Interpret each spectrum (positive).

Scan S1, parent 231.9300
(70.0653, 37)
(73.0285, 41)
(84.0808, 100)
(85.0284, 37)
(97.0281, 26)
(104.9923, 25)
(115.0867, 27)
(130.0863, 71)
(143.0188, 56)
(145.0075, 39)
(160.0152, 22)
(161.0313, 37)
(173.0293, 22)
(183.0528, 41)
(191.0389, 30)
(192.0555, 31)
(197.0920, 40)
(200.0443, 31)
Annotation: Unknown. Retention time: 0.2 min.

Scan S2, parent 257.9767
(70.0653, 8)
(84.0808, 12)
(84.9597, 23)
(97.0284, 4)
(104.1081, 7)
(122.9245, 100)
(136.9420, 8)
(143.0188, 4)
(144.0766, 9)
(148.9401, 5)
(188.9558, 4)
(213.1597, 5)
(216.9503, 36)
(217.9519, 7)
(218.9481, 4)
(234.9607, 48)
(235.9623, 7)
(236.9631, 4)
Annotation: Reads as inorganic or metal-containing ion. Estimated probability 0.80. Retention time: 0.2 min.

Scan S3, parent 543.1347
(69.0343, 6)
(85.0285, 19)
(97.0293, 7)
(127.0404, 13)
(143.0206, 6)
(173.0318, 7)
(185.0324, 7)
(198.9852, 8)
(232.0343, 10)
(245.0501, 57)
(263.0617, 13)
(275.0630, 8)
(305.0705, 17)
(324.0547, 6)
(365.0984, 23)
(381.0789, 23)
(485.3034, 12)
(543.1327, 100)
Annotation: Low-mass fragments fit 97.0293 C5H5O2+, 85.0285 C4H5O2+, 69.0343 C4H5O+. Retention time: 0.3 min.

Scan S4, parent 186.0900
(70.0653, 17) C4H8N+ (C3H4N2O3 lost)
(84.0444, 15) C4H6NO+ (C3H6N2O2 lost)
(84.0807, 12) C5H10N+ (C2H2N2O3 lost)
(100.0756, 11) C5H10NO+ (C2H2N2O2 lost)
(112.0755, 8) C6H10NO+ (CH2N2O2 lost)
(114.0546, 31) C5H8NO2+ (C2H4N2O lost)
(115.0501, 50) C4H7N2O2+ (C3H5NO lost)
(116.0705, 12) C5H10NO2+ (C2H2N2O lost)
(128.0705, 100) C6H10NO2+ (CH2N2O lost)
(130.0862, 16) C6H12NO2+ (CN2O lost)
(140.0706, 17)
(140.0818, 12) C6H10N3O+ (CH2O2 lost)
(140.1067, 10)
(142.0498, 51) C6H8NO3+ (CH4N2 lost)
(142.0862, 69)
(142.1224, 8)
(144.0765, 19) C5H10N3O2+ (C2H2O lost)
(186.0883, 91) C7H12N3O3+ precursor
Annotation: Likely formula C7H11N3O3 ([M+H]+, ion C7H12N3O3+). Estimated probability 0.81. Retention time: 0.3 min.

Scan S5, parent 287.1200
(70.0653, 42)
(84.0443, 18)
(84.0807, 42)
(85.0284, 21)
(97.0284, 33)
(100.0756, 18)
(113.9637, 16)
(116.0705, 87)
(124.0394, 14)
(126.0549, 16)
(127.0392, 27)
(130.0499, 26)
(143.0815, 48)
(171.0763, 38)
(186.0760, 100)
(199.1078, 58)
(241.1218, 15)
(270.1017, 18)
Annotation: Low-mass fragments fit 130.0499 C5H8NO3+, 116.0705 C5H10NO2+, 85.0284 C4H5O2+, 84.0807 C5H10N+, 84.0443 C4H6NO+, 70.0653 C4H8N+. Retention time: 0.3 min.

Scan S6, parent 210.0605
(84.0807, 10)
(85.0284, 21) C4H5O2+ (C2H7NO5 lost)
(87.0440, 78) C4H7O2+ (C2H5NO5 lost)
(97.0283, 11) C5H5O2+ (CH7NO5 lost)
(108.0443, 11)
(109.0761, 9)
(124.0393, 10)
(126.0549, 100)
(129.0182, 71) C5H5O4+ (CH7NO3 lost)
(139.0027, 14)
(141.0659, 17)
(147.0287, 38) C5H7O5+ (CH5NO2 lost)
(150.0548, 15)
(157.0130, 34) C6H5O5+ (2 H2O + NH3 lost)
(165.0658, 15)
(166.0974, 10)
(192.0652, 13)
(194.0808, 23)
Annotation: Likely formula C6H8O7 ([M+NH4]+, ion C6H12NO7+). Estimated probability 0.94. Retention time: 0.3 min.
Candidates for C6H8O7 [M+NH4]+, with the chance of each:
- Citric acid, O=C(O)CC(O)(CC(=O)O)C(=O)O, p=0.48
- 3,5,6-trihydroxy-4-oxooxane-2-carboxylic acid, O=C1C(O)C(O)OC(C(=O)O)C1O, p=0.04
- Glucaro-1,4-lactone, O=C1OC(C(O)C(=O)O)C(O)C1O, p=0.04
- 2-(dioxiran-3-ylmethyl)-2-hydroxybutanedioic acid, O=C(O)CC(O)(CC1OO1)C(=O)O, p=0.03
- other, p=0.41

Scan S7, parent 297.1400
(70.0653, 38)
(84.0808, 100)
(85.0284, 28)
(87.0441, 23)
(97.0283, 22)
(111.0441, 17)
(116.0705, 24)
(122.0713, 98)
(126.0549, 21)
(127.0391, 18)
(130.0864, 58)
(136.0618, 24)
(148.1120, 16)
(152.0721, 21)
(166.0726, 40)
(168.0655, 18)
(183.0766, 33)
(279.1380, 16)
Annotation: Low-mass fragments fit 116.0705 C5H10NO2+, 87.0441 C4H7O2+, 85.0284 C4H5O2+, 84.0808 C5H10N+, 70.0653 C4H8N+. Retention time: 0.4 min.

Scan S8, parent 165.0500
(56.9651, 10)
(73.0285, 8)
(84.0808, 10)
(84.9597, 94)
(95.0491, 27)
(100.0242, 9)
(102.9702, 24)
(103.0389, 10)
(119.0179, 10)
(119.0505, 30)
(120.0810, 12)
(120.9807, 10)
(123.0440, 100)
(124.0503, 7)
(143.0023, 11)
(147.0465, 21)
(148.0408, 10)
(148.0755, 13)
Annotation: No annotation. Retention time: 0.4 min.

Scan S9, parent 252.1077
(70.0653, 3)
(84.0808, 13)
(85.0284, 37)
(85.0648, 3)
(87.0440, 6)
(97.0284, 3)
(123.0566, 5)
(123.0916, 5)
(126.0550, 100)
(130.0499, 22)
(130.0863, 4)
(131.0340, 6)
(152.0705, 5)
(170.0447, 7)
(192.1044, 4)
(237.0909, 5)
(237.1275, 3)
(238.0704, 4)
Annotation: Ranked ion formulas (unconfirmed): C9H18NO7+ 0.51. Under C9H18NO7+: fragment formulas: 170.0447 C7H8NO4+, 152.0705 C8H10NO2+, 131.0340 C5H7O4+, 130.0863 C6H12NO2+, 130.0499 C5H8NO3+, 126.0550 C6H8NO2+, 87.0440 C4H7O2+, 85.0284 C4H5O2+, 84.0808 C5H10N+. Retention time: 0.4 min.

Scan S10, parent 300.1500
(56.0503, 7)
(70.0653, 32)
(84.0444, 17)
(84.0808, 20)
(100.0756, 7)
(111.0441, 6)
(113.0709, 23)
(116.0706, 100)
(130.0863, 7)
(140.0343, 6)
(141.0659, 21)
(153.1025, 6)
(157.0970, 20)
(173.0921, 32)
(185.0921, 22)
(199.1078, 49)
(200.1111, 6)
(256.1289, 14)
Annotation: Low-mass fragments fit 153.1025 C8H13N2O+, 113.0709 C5H9N2O+, 84.0808 C5H10N+, 84.0444 C4H6NO+, 70.0653 C4H8N+, 56.0503 C3H6N+. Retention time: 0.4 min.

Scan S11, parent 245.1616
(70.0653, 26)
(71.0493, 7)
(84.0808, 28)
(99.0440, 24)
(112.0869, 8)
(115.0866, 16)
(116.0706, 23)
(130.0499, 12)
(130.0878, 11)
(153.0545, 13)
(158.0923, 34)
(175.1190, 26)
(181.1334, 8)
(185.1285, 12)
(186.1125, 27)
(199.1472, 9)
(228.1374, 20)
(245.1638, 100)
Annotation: Ranked ion formulas (unconfirmed): C10H21N4O3+ 0.62. Top candidate: [M+H]+ of C10H20N4O3. Under C10H21N4O3+: main product ions: 186.1125 C9H16NO3+, 185.1285 C9H17N2O2+, 175.1190 C6H15N4O2+, 158.0923 C6H12N3O2+, 130.0499 C5H8NO3+, 116.0706 C5H10NO2+, 115.0866 C5H11N2O+, 112.0869 C5H10N3+, 99.0440 C5H7O2+, 84.0808 C5H10N+, 71.0493 C4H7O+, 70.0653 C4H8N+. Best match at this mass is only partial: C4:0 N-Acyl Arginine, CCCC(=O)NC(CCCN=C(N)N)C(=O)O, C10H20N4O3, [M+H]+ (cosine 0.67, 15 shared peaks). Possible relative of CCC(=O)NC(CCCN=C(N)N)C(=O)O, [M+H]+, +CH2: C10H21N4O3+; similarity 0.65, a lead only. Retention time: 0.4 min.

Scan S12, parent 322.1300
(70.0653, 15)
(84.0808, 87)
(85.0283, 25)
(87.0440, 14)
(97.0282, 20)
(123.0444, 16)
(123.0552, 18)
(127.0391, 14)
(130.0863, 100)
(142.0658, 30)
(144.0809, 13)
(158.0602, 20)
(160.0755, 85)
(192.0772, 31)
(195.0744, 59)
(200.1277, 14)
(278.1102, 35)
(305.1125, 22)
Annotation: Losses from the precursor: C6H12O6 to 142.0658. Low-mass fragments fit 144.0809 C10H10N+, 142.0658 C10H8N+, 123.0444 C7H7O2+, 87.0440 C4H7O2+, 85.0283 C4H5O2+, 84.0808 C5H10N+, 70.0653 C4H8N+. Ranked ion formulas (unconfirmed): C16H20NO6+ 0.27. Retention time: 0.4 min.

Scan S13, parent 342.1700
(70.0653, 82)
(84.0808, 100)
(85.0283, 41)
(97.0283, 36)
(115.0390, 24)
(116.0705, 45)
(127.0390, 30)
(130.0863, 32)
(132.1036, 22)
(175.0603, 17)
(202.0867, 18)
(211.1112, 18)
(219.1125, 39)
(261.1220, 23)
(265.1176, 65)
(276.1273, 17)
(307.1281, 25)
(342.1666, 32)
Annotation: Low-mass fragments fit 116.0705 C5H10NO2+, 115.0390 C5H7O3+, 85.0283 C4H5O2+, 84.0808 C5H10N+, 70.0653 C4H8N+. Retention time: 0.4 min.

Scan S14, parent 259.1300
(58.0655, 14) C3H8N+
(70.0653, 17) C4H8N+ (C7H11NO5 lost)
(84.0808, 100) C5H10N+ (C6H9NO5 lost)
(85.0285, 22) C4H5O2+ (C7H14N2O3 lost)
(86.0965, 15) C5H12N+ (C6H7NO5 lost)
(97.0284, 20) C5H5O2+ (C6H14N2O3 lost)
(98.9841, 17)
(110.0965, 21) C7H12N+ (C4H7NO5 lost)
(112.1120, 16) C7H14N+ (C4H5NO5 lost)
(116.0705, 18) C5H10NO2+ (C6H9NO3 lost)
(126.0914, 42) C7H12NO+ (C4H7NO4 lost)
(127.0391, 11) C6H7O3+ (C5H12N2O2 lost)
(128.0706, 11) C6H10NO2+ (C5H9NO3 lost)
(130.0864, 30) C6H12NO2+ (C5H7NO3 lost)
(142.0500, 12) C6H8NO3+ (C5H11NO2 lost)
(146.0271, 19)
(215.1387, 28) C10H19N2O3+ (CO2 lost)
(242.0653, 11)
Annotation: Likely formula C11H18N2O5 ([M+H]+, ion C11H19N2O5+). Estimated probability 0.89. Retention time: 0.4 min.

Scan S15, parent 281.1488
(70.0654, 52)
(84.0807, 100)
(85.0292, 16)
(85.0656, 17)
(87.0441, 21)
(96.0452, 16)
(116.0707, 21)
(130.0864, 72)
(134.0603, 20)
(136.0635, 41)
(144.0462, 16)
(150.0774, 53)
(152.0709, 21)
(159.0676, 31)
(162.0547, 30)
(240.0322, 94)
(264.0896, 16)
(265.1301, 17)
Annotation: Low-mass fragments fit 152.0709 C8H10NO2+, 130.0864 C6H12NO2+, 116.0707 C5H10NO2+, 96.0452 C5H6NO+, 87.0441 C4H7O2+, 85.0656 C5H9O+, 85.0292 C4H5O2+, 84.0807 C5H10N+, 70.0654 C4H8N+. Retention time: 0.4 min.

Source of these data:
Sample origin: Homo sapiens
Mass spectrometer: Q Exactive
Preparation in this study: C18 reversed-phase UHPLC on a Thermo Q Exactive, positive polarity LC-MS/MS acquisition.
Method: C18 RP-UHPLC, positive mode, Q Exactive
Material: feces
Study: ONR HumanStudy
